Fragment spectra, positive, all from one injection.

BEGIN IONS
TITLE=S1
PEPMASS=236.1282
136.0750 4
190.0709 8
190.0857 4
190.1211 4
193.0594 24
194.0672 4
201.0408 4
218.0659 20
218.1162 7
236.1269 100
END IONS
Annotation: Tentative composition C13H18NO3+. A better scan would help confirm this. Retention 124 s.

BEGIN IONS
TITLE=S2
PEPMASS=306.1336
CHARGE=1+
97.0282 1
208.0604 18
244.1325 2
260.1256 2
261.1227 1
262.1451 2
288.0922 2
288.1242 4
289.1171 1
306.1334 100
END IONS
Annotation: Ion C16H20NO5+, likely [M+H]+ of C16H19NO5; structure open. Retention 100 s.
Candidates for C16H19NO5 [M+H]+, with the chance of each: CCCCC1(O)CC(=O)OCc2c1cc1n(c2=O)CCC1=O: 18%; something else: 82%
Annotated peaks: m/z 97.0282 C5H5O2+; m/z 208.0604 C10H10NO4+ (loss of C6H10O); m/z 244.1325 C15H18NO2+ (loss of CH2O3); m/z 306.1334 C16H20NO5+ precursor

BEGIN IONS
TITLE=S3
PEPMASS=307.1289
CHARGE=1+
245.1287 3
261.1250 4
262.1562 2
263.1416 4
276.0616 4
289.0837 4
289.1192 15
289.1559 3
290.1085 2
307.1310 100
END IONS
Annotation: Precursor loses H2O to 289.1192. Ranked ion formulas (unconfirmed): C15H19N2O5+ 0.72. If right, neutral C15H18N2O5, [M+H]+. Under C15H19N2O5+: peaks explained: 289.1192 C15H17N2O4+, 245.1287 C14H17N2O2+. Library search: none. Retention 131 s.

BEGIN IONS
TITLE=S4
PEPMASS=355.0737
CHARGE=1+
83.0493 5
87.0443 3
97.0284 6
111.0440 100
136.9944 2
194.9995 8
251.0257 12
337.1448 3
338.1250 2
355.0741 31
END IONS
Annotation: By mass alone: 111.0440 C6H7O2+, 97.0284 C5H5O2+. Ranked ion formulas (unconfirmed): C19H16O5P+ 0.29. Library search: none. Retention 139 s.

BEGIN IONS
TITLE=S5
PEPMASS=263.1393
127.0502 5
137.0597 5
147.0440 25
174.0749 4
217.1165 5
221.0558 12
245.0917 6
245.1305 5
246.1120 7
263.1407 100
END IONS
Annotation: Precursor loses NH3 to 246.1120. By mass alone: 137.0597 C8H9O2+, 127.0502 C5H7N2O2+. Formula: undetermined. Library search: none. Retention 137 s.

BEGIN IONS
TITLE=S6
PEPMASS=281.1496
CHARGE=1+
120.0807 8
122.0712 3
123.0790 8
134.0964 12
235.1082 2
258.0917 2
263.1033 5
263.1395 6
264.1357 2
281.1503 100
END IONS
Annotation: Ion C14H21N2O4+, likely [M+H]+ of C14H20N2O4; structure open. Likely class: Carboxylic acids and derivatives. Retention 105 s.
Candidates for C14H20N2O4 [M+H]+, with the chance of each: CNC(Cc1ccccc1)C(=O)NC(C(=O)O)C(C)O: 13%; 2-[[4-(dimethylamino)phenyl]methylamino]pentanedioic acid, CN(C)c1ccc(CNC(CCC(=O)O)C(=O)O)cc1: 6%; something else: 81%
Annotated peaks: m/z 120.0807 C8H10N+ (loss of C6H11NO4); m/z 134.0964 C9H12N+ (loss of C5H9NO4); m/z 235.1082 C12H15N2O3+ (loss of C2H6O); m/z 263.1395 C14H19N2O3+ (loss of H2O); m/z 281.1503 C14H21N2O4+ precursor

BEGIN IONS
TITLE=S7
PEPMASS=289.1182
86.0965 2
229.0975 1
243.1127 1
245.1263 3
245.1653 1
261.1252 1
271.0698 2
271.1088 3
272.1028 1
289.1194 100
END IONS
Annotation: Ion C15H17N2O4+, likely [M+H]+ of C15H16N2O4; structure open. Retention 98 s.

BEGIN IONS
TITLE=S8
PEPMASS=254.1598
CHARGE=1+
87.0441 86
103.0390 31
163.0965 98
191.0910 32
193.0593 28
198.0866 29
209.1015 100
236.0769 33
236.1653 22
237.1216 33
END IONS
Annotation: Ion C10H24NO6+, likely [M+NH4]+ of C10H20O6; structure open. A better scan would help confirm this. Retention 101 s.
Annotated peaks: m/z 87.0441 C4H7O2+ (loss of C6H17NO4); m/z 103.0390 C4H7O3+ (loss of C6H17NO3); m/z 163.0965 C7H15O4+ (loss of C3H9NO2); m/z 191.0910 C8H15O5+ (loss of C2H9NO); m/z 209.1015 C8H17O6+ (loss of C2H7N)

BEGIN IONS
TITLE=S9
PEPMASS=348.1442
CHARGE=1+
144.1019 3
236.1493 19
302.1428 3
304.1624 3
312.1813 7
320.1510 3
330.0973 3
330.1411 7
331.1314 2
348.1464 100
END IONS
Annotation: By mass alone: 144.1019 C7H14NO2+. Formula: undetermined. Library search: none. Retention 141 s.

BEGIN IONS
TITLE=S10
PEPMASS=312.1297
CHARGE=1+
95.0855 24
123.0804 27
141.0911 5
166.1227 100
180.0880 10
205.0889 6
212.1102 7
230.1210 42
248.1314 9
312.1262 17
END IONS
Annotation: By mass alone: 95.0855 C7H11+. Ranked ion formulas (unconfirmed): C12H26NO4S2+ 0.11. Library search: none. Retention 134 s.

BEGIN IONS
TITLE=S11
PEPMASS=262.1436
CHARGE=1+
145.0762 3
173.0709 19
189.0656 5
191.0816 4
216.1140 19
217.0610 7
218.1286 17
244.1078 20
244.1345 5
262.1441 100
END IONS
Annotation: Formula: undetermined. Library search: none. Retention 127 s.

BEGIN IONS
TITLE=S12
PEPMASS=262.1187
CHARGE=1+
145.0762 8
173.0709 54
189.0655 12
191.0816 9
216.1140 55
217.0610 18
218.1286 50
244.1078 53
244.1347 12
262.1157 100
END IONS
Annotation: Ion C13H16N3O3+, likely [M+H]+ of C13H15N3O3; structure open. Retention 127 s.
Annotated peaks: m/z 145.0762 C9H9N2+ (loss of C4H7NO3); m/z 173.0709 C10H9N2O+ (loss of C3H7NO2); m/z 189.0655 C10H9N2O2+ (loss of C3H7NO); m/z 191.0816 C10H11N2O2+ (loss of C3H5NO); m/z 216.1140 C12H14N3O+ (loss of CH2O2); m/z 217.0610 C11H9N2O3+ (loss of C2H7N); m/z 218.1286 C12H16N3O+ (loss of CO2); m/z 244.1078 C13H14N3O2+ (loss of H2O); m/z 262.1157 C13H16N3O3+ precursor

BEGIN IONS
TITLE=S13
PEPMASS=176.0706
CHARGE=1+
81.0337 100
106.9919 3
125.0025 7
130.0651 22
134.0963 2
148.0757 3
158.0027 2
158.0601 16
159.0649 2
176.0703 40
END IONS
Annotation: Tentatively O=Cc1cccn1Cc1ccco1 (C10H9NO2, [M+H]+). Retention 120 s.
Candidates for C10H9NO2 [M+H]+, with the chance of each: O=Cc1cccn1Cc1ccco1: 64%; something else: 36%
Annotated peaks: m/z 81.0337 C5H5O+ (loss of C5H5NO); m/z 130.0651 C9H8N+ (loss of CH2O2); m/z 158.0601 C10H8NO+ (loss of H2O); m/z 176.0703 C10H10NO2+ precursor

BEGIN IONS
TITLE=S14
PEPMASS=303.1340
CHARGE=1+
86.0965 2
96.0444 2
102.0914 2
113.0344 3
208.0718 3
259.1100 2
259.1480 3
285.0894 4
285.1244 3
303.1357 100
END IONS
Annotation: Ion C16H19N2O4+, likely [M+H]+ of C16H18N2O4; structure open. A better scan would help confirm this. Retention 125 s.
Annotated peaks: m/z 86.0965 C5H12N+; m/z 96.0444 C5H6NO+; m/z 102.0914 C5H12NO+; m/z 113.0344 C4H5N2O2+ (loss of C12H14O2); m/z 303.1357 C16H19N2O4+ precursor

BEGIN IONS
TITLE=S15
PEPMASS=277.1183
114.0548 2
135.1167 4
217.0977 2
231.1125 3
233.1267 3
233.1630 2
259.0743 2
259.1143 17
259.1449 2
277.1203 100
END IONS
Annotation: Precursor loses CH2O2 to 231.1125, C2H4O2 to 217.0977. By mass alone: 135.1167 C10H15+, 114.0548 C5H8NO2+. Formula: undetermined. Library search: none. Retention 125 s.

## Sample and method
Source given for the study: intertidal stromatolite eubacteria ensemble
Acquired on: Q Exactive
Study design: Dissolved organic matter in water from an intertidal stromatolite barrage pool was profiled at ten flagged sites over two days. The data pair with extracts of stromatolite substrate cores from the same site. Site S9 is marine water.
Sample metadata: site: S2; setting: stromatolite barrage pool; method: C18 reverse phase, positive ESI, Q Exactive; material: pool water (dissolved organic matter)
Data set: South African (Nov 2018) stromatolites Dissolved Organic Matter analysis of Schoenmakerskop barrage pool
